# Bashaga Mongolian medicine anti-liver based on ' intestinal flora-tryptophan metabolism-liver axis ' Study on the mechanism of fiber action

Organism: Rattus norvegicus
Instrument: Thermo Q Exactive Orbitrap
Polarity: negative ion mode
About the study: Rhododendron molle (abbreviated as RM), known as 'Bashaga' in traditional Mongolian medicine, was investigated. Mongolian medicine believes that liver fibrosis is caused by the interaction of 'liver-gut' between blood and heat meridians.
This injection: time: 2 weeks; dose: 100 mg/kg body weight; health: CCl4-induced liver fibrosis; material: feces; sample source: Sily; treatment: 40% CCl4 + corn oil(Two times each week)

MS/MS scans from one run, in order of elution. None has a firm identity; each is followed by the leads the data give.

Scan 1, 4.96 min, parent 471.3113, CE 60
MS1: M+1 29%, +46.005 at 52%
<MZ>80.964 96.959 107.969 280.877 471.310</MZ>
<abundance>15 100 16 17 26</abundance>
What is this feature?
Tentative composition C29H43O5-. Some main peaks are unassigned, so the spectrum may be mixed.

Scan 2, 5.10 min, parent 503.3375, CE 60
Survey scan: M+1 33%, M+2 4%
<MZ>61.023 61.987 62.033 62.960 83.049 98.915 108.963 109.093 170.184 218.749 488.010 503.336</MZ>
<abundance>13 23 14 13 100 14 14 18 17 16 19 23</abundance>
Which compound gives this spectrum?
Tentative composition C30H47O6-. Some main peaks are unassigned, so the spectrum may be mixed.

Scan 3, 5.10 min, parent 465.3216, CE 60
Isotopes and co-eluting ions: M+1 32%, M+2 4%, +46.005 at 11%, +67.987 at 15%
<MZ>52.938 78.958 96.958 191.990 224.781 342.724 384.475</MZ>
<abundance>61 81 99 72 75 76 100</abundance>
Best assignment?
Tentative composition C27H45O6-. A better scan would help confirm this. Some main peaks are unassigned, so the spectrum may be mixed.

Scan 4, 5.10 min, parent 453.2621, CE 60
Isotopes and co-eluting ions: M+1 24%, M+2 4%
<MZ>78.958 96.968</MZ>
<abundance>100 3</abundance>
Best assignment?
Tentative composition C21H42O8P-. A better scan would help confirm this. Some main peaks are unassigned, so the spectrum may be mixed.

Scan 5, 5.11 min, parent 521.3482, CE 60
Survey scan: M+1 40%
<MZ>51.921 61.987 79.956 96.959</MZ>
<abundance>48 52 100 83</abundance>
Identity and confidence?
Tentative composition C30H49O7-. This ion alone may not settle the call. Some main peaks are unassigned, so the spectrum may be mixed.

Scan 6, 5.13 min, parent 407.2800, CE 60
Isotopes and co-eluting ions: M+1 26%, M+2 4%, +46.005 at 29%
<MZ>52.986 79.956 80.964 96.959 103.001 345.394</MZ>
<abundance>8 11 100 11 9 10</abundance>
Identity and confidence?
Tentative composition C24H39O5-. A better scan would help confirm this. Some main peaks are unassigned, so the spectrum may be mixed.

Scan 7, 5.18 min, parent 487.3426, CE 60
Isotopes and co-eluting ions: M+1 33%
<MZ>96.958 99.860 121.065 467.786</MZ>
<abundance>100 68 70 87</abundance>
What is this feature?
Tentative composition C30H47O5-. Some main peaks are unassigned, so the spectrum may be mixed.

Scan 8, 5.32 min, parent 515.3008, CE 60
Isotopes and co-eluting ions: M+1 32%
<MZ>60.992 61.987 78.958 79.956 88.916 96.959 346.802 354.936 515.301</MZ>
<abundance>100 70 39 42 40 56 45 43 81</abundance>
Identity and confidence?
Tentative composition C30H43O7-. A better scan would help confirm this. Some main peaks are unassigned, so the spectrum may be mixed.

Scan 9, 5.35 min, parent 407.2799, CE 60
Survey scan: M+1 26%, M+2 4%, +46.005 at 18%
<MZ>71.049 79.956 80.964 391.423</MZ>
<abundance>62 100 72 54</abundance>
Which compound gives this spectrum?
Tentative composition C24H39O5-. Some main peaks are unassigned, so the spectrum may be mixed.

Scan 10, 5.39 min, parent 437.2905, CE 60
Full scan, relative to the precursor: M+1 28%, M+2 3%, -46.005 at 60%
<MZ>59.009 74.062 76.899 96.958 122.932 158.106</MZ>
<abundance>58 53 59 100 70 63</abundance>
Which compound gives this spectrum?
Tentative composition C25H41O6-. Some main peaks are unassigned, so the spectrum may be mixed.

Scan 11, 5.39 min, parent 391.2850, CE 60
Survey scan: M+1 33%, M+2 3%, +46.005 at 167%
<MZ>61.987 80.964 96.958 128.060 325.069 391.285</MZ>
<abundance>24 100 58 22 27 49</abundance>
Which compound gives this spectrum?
Tentative composition C24H39O4-. Some main peaks are unassigned, so the spectrum may be mixed.

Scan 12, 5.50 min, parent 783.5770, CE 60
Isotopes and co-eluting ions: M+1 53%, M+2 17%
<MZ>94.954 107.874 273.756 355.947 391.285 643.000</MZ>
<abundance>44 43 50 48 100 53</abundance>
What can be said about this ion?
Tentative composition C48H79O8-. A better scan would help confirm this. Some main peaks are unassigned, so the spectrum may be mixed.

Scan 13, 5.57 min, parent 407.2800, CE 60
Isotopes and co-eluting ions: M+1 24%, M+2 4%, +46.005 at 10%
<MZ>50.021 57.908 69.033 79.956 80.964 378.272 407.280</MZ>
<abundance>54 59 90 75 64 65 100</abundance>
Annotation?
Tentative composition C24H39O5-. Some main peaks are unassigned, so the spectrum may be mixed.

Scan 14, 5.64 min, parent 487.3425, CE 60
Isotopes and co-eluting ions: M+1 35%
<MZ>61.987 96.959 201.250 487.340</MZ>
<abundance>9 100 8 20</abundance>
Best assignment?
Tentative composition C30H47O5-. Some main peaks are unassigned, so the spectrum may be mixed.

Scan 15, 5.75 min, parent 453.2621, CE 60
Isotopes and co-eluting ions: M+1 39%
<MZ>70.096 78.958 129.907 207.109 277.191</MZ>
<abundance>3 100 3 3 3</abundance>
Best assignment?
Tentative composition C21H42O8P-. Some main peaks are unassigned, so the spectrum may be mixed.

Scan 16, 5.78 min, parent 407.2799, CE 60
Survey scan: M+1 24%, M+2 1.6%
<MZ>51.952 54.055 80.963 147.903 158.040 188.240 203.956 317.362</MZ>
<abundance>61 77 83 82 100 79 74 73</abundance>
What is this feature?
Tentative composition C24H39O5-. Some main peaks are unassigned, so the spectrum may be mixed.

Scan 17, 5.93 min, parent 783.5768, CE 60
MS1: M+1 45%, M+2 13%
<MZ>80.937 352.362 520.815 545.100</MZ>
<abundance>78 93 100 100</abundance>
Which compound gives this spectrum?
Ion formula C48H79O8-; adduct and structure open. A better scan would help confirm this. Some main peaks are unassigned, so the spectrum may be mixed.

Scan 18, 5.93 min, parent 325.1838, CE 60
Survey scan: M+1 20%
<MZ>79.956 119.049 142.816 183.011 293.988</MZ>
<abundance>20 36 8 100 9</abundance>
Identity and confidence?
Tentative composition C18H29O3S-.

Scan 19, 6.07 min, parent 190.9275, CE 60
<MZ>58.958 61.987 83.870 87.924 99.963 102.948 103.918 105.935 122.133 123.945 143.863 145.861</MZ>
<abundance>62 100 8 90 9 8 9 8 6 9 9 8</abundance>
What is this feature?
Reads as inorganic or metal-containing ion.

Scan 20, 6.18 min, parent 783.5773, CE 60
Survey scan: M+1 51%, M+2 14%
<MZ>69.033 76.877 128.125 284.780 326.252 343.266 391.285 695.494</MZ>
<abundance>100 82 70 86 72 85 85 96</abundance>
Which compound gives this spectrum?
Tentative composition C48H79O8-. Some main peaks are unassigned, so the spectrum may be mixed.

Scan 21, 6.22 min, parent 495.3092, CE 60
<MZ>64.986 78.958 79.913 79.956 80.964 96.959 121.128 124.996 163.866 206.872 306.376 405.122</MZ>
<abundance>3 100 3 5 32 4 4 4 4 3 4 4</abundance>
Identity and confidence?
Tentative composition C29H44NaO5-. This ion alone may not settle the call. Some main peaks are unassigned, so the spectrum may be mixed. The spectrum may be mixed.

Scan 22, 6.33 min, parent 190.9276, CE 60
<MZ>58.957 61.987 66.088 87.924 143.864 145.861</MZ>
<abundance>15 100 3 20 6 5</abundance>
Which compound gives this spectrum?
Reads as inorganic or metal-containing ion.

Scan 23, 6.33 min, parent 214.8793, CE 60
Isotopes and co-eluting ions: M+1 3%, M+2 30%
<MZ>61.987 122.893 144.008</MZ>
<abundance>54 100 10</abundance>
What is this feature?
Reads as inorganic or metal-containing ion. A better scan would help confirm this.

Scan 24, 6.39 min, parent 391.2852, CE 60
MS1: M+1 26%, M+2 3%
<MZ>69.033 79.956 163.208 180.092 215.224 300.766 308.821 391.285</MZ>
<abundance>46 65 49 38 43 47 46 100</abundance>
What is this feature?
Tentative composition C24H39O4-. A better scan would help confirm this. Some main peaks are unassigned, so the spectrum may be mixed.

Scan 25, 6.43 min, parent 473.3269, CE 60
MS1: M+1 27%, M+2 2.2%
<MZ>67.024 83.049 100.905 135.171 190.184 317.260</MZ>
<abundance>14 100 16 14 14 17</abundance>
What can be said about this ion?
Tentative composition C29H45O5-.

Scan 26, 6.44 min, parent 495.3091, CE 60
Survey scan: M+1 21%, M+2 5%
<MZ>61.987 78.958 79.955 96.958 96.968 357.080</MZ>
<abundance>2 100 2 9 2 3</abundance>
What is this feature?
Tentative composition C29H44NaO5-. This ion alone may not settle the call. Some main peaks are unassigned, so the spectrum may be mixed.

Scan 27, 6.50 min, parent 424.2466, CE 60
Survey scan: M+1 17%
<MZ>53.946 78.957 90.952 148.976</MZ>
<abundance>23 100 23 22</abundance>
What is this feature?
Ion formula C19H39NO7P-; adduct and structure open. Some main peaks are unassigned, so the spectrum may be mixed.

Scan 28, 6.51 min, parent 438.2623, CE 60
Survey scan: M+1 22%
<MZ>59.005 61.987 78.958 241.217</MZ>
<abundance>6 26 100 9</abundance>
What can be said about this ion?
Tentative composition C20H41NO7P-. A better scan would help confirm this. Some main peaks are unassigned, so the spectrum may be mixed.

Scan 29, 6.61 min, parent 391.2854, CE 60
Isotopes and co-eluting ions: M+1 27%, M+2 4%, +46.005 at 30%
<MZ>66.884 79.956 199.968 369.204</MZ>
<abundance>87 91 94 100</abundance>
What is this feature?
Tentative composition C24H39O4-. Some main peaks are unassigned, so the spectrum may be mixed.
